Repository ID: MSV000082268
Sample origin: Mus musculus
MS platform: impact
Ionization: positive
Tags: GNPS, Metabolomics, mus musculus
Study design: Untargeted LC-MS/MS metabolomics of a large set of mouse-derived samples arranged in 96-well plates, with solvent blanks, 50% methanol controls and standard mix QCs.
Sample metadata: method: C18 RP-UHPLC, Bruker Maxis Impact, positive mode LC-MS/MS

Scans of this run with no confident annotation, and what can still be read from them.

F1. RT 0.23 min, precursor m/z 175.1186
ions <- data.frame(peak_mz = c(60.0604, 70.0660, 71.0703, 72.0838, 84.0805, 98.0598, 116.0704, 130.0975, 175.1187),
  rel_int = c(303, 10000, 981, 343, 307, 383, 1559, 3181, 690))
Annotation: Mass differences fit CH3NO to 130.0975. Likely Arginine, NC(N)=NCCCC(N)C(=O)O (C6H14N4O2, [M+H]+). Class: Carboxylic acids and derivatives. (p = 0.85).
Chance of each structure for C6H14N4O2 [M+H]+: Arginine, NC(N)=NCCCC(N)C(=O)O 85% | something else 15%

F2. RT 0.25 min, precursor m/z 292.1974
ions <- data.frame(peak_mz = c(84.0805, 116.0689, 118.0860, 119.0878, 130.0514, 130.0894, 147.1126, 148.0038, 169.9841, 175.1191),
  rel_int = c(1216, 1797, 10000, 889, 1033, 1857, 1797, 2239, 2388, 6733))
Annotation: Fragments with one fitting formula: 147.1126 C6H15N2O2+, 118.0860 C5H12NO2+, 84.0805 C5H10N+.

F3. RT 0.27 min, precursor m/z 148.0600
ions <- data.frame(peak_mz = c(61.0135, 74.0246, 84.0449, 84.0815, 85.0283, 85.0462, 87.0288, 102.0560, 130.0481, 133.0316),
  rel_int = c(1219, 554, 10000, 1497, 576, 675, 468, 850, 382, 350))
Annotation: Mass differences fit CH2O2 + H2O to 84.0449. Ion C5H10NO4+, likely [M+H]+ of C5H9NO4; structure open. Class: Carboxylic acids and derivatives. A better scan would help confirm this. (p = 0.81).
Chance of each structure for C5H9NO4 [M+H]+: glutamic acid, NC(CCC(=O)O)C(=O)O 29% | 4-Hydroxyglutamate semialdehyde, NC(CC(O)C=O)C(=O)O 10% | 2-hydroxyglutaramic acid, NC(=O)CCC(O)C(=O)O 8% | 3-hydroxypropionyl glycine, O=C(O)CNC(=O)CCO (in silico) 5% | something else 48%

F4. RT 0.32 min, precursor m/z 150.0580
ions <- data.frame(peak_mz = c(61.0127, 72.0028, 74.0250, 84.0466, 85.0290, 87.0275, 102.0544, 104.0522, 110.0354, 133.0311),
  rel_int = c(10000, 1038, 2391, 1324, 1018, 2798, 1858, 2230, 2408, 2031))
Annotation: Mass differences fit NH3 to 133.0311, CH2O2 to 104.0522, CH4S to 102.0544. Ion formula C5H12NO2S+; adduct and structure open.

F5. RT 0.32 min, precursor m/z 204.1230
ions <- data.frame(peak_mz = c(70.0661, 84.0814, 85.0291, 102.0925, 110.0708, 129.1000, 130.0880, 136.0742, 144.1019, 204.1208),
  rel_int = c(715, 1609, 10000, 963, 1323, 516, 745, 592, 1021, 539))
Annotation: Mass differences fit C2H4O2 to 144.1019. Ion formula C9H18NO4+; adduct and structure open. A better scan would help confirm this. (p = 0.98)

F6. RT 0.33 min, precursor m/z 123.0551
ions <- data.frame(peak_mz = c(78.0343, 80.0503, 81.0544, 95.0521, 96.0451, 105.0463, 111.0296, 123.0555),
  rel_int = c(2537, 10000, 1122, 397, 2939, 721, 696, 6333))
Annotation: Mass differences fit HCN to 96.0451, HNCO to 80.0503, CH3NO to 78.0343. Likely Nicotinamide, NC(=O)c1cccnc1 (C6H6N2O, [M+H]+). Class: Pyridines and derivatives. A better scan would help confirm this. (p = 0.85).
Chance of each structure for C6H6N2O [M+H]+: Nicotinamide, NC(=O)c1cccnc1 85% | something else 15%

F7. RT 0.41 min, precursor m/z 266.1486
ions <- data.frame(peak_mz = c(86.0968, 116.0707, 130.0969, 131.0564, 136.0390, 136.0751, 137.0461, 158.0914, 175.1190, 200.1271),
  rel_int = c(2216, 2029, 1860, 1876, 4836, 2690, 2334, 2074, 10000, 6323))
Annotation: Fragments with one fitting formula: 158.0914 C6H12N3O2+, 130.0969 C5H12N3O+, 116.0707 C5H10NO2+, 86.0968 C5H12N+. Often a marker: 86.0968 (leucine or isoleucine immonium); isomers are possible.

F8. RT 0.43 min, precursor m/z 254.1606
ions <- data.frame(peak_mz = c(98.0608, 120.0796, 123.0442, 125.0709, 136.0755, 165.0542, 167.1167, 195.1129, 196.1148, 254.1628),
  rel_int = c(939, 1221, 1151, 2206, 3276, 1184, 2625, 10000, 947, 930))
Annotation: [M+H]+ of C11H19N5O2; a weak lead is Verpacamide A, NC(N)=NCCCC1NC(=O)C2CCCN2C1=O or something close to it. Class: Carboxylic acids and derivatives. (p = 0.69).
Chance of each structure for C11H19N5O2 [M+H]+: Verpacamide A, NC(N)=NCCCC1NC(=O)C2CCCN2C1=O 69% | something else 31%

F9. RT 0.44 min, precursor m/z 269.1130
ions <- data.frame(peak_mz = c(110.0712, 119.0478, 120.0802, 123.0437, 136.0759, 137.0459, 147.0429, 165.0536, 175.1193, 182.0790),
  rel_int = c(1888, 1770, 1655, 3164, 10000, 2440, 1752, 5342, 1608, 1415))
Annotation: [M+H]+ of C12H16N2O5; a weak lead is Ser-Tyr, NC(CO)C(=O)NC(Cc1ccc(O)cc1)C(=O)O or something close to it. Class: Carboxylic acids and derivatives. A better scan would help confirm this. (p = 0.52).
Chance of each structure for C12H16N2O5 [M+H]+: Ser-Tyr, NC(CO)C(=O)NC(Cc1ccc(O)cc1)C(=O)O 52% | something else 48%

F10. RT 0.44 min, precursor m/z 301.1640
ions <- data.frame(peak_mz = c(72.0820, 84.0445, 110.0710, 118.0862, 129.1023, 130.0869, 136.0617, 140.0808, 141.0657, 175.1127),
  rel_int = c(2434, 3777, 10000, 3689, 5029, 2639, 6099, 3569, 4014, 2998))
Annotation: Fragments with one fitting formula: 141.0657 C6H9N2O2+, 130.0869 C6H12NO2+, 118.0862 C5H12NO2+, 110.0710 C5H8N3+, 84.0445 C4H6NO+. Often a marker: 110.0710 (histidine immonium), 84.0445 (glutamate or glutamine fragment); isomers are possible.

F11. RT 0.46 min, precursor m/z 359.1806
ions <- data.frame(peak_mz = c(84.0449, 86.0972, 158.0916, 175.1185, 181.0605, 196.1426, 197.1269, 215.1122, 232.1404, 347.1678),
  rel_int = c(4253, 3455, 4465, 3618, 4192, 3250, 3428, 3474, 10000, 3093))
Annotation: Mass differences fit C6H10O5 to 197.1269. Best ion formula, uncertain: C16H27N2O7+. Another ion of the same compound would help confirm this. (p = 0.62)

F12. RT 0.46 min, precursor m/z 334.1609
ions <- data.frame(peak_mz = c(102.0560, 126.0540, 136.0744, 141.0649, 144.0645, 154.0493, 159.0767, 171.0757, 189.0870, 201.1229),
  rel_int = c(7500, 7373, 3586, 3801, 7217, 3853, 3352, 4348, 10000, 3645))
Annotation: [M+H]+ of C13H23N3O7; a weak lead is Ser-Glu-Val, CC(C)C(NC(=O)C(CCC(=O)O)NC(=O)C(N)CO)C(=O)O or something close to it. (p = 0.55).
Chance of each structure for C13H23N3O7 [M+H]+: Ser-Glu-Val, CC(C)C(NC(=O)C(CCC(=O)O)NC(=O)C(N)CO)C(=O)O 55% | Glu-Ser-Val, CC(C)C(NC(=O)C(CO)NC(=O)C(N)CCC(=O)O)C(=O)O 4% | something else 41%

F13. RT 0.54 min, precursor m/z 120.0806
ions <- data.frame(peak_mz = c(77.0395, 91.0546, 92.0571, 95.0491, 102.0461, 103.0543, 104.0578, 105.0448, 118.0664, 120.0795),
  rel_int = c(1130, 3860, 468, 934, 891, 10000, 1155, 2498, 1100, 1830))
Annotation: Mass differences fit NH3 to 103.0543. Ion formula C8H10N+; adduct and structure open. A better scan would help confirm this. (p = 0.98)

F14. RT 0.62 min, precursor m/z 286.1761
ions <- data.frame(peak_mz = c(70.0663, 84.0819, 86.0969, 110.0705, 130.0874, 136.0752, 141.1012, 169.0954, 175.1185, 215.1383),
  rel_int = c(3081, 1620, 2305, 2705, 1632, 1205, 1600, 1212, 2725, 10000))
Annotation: Ion C13H24N3O4+, likely [M+H]+ of C13H23N3O4; structure open. A better scan would help confirm this. (p = 0.89)

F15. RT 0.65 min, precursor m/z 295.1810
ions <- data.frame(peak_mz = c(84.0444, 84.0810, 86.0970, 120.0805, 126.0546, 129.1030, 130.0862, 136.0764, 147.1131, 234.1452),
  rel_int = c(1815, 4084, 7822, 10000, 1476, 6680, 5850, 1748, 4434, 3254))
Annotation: Fragments with one fitting formula: 130.0862 C6H12NO2+, 86.0970 C5H12N+, 84.0810 C5H10N+, 84.0444 C4H6NO+. Often a marker: 86.0970 (leucine or isoleucine immonium), 84.0810 (lysine or pipecolate immonium), 84.0444 (glutamate or glutamine fragment); isomers are possible.

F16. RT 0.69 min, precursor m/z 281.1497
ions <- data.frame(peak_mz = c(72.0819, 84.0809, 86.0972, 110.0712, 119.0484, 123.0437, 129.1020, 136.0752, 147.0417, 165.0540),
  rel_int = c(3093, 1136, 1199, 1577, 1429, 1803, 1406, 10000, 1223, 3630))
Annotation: Ion C14H21N2O4+, likely [M+H]+ of C14H20N2O4; structure open. Class: Carboxylic acids and derivatives. (p = 0.97).
Chance of each structure for C14H20N2O4 [M+H]+: Val-Tyr, CC(C)C(N)C(=O)NC(Cc1ccc(O)cc1)C(=O)O 30% | CCCC(N)C(=O)NC(Cc1ccc(O)cc1)C(=O)O 4% | something else 66%

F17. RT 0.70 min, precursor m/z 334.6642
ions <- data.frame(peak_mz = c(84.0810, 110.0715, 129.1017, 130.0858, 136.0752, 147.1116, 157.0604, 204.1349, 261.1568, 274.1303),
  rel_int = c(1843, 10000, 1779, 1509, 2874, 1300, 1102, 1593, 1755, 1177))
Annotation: Fragments with one fitting formula: 84.0810 C5H10N+. Often a marker: 84.0810 (lysine or pipecolate immonium); isomers are possible.

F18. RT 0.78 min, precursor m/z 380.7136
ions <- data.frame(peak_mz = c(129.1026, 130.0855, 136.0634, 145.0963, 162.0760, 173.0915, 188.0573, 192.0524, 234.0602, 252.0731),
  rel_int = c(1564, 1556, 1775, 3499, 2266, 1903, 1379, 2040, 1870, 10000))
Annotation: Fragments with one fitting formula: 173.0915 C7H13N2O3+, 145.0963 C6H13N2O2+.

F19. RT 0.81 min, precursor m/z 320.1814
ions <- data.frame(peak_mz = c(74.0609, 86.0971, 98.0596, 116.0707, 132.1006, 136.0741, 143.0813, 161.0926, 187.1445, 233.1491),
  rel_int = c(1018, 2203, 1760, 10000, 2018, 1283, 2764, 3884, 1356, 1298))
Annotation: Ion C13H26N3O6+, likely [M+H]+ of C13H25N3O6; structure open. (p = 0.90).
Chance of each structure for C13H25N3O6 [M+H]+: Ser-Thr-Ile, CCC(C)C(NC(=O)C(NC(=O)C(N)CO)C(C)O)C(=O)O 14% | Ser-Thr-Leu, CC(C)CC(NC(=O)C(NC(=O)C(N)CO)C(C)O)C(=O)O 10% | something else 76%

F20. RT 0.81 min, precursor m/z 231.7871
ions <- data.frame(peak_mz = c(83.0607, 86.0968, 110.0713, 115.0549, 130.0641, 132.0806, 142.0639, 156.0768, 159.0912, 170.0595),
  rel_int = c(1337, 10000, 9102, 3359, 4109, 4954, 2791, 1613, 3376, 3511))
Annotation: Unassigned.

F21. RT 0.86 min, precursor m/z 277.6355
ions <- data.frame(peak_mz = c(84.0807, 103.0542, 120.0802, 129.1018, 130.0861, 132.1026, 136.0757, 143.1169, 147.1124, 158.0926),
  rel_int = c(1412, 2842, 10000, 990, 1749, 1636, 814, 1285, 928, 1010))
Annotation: Unassigned.

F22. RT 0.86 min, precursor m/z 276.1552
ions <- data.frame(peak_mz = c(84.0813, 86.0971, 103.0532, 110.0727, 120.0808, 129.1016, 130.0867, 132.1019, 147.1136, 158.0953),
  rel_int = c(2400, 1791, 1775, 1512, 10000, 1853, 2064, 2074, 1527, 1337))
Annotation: Mass differences fit C5H7NO3 to 147.1136. Ion C11H22N3O5+, likely [M+H]+ of C11H21N3O5; structure open. Class: Carboxylic acids and derivatives. (p = 0.89)

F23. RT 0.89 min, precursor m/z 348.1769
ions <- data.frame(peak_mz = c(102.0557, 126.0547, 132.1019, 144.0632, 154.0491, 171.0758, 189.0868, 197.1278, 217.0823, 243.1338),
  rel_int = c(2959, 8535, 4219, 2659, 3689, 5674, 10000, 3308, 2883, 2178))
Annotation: [M+H]+ of C14H25N3O7; a weak lead is Ser-Glu-Ile, CCC(C)C(NC(=O)C(CCC(=O)O)NC(=O)C(N)CO)C(=O)O or something close to it. (p = 0.51).
Chance of each structure for C14H25N3O7 [M+H]+: Ser-Glu-Leu, CC(C)CC(NC(=O)C(CCC(=O)O)NC(=O)C(N)CO)C(=O)O 12% | Ser-Glu-Ile, CCC(C)C(NC(=O)C(CCC(=O)O)NC(=O)C(N)CO)C(=O)O 10% | something else 78%

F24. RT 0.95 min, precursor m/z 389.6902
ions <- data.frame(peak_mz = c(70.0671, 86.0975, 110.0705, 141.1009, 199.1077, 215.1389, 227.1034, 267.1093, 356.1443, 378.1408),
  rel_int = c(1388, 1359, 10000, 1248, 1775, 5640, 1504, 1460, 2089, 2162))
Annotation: Fragments with one fitting formula: 110.0705 C5H8N3+. Often a marker: 110.0705 (histidine immonium); isomers are possible.

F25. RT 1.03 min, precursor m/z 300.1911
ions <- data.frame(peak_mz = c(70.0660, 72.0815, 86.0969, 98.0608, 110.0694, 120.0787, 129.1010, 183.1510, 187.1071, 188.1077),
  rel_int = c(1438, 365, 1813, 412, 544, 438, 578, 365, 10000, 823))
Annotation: Ion C14H26N3O4+, likely [M+H]+ of C14H25N3O4; structure open. (p = 0.97).
Chance of each structure for C14H25N3O4 [M+H]+: Ile-Pro-Ala, CCC(C)C(N)C(=O)N1CCCC1C(=O)NC(C)C(=O)O 16% | Leu-Pro-Ala, CC(C)CC(N)C(=O)N1CCCC1C(=O)NC(C)C(=O)O 11% | something else 73%

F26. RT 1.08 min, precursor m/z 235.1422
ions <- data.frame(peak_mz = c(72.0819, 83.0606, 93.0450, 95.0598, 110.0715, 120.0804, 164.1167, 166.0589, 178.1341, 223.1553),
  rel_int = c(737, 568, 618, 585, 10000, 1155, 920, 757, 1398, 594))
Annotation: Fragments with one fitting formula: 95.0598 C5H7N2+, 83.0606 C4H7N2+.

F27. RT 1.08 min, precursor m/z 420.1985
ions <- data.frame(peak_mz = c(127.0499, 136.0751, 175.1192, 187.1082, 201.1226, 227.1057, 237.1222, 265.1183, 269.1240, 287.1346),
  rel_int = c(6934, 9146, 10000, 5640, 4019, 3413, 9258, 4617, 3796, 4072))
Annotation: Fragments with one fitting formula: 127.0499 C5H7N2O2+.

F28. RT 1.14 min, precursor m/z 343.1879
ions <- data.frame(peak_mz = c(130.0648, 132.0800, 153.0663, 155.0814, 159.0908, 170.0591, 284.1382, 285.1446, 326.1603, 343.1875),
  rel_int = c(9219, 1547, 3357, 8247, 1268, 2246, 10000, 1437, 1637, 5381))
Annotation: Mass differences fit NH3 to 326.1603. [M+H]+ of C17H22N6O2; a weak lead is NC(N)=NCCCC1NC(=O)C(Cc2c[nH]c3ccccc23)NC1=O or something close to it. Class: Indoles and derivatives. (p = 0.53).
Chance of each structure for C17H22N6O2 [M+H]+: NC(N)=NCCCC1NC(=O)C(Cc2c[nH]c3ccccc23)NC1=O 53% | something else 47%

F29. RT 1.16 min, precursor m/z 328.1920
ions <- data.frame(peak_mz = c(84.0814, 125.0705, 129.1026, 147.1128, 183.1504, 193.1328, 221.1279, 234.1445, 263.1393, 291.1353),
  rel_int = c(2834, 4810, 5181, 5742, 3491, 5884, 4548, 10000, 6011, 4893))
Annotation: Fragments with one fitting formula: 147.1128 C6H15N2O2+, 84.0814 C5H10N+. Often a marker: 84.0814 (lysine or pipecolate immonium); isomers are possible.

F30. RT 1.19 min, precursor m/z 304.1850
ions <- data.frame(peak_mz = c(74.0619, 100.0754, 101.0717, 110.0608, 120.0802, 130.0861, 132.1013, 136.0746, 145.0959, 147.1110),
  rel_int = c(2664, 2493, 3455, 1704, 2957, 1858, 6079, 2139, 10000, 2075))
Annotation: Ion C13H26N3O5+, likely [M+H]+ of C13H25N3O5; structure open. (p = 0.89).
Chance of each structure for C13H25N3O5 [M+H]+: Thr-Ala-Leu, CC(C)CC(NC(=O)C(C)NC(=O)C(N)C(C)O)C(=O)O 10% | Thr-Ala-Ile, CCC(C)C(NC(=O)C(C)NC(=O)C(N)C(C)O)C(=O)O 10% | something else 80%
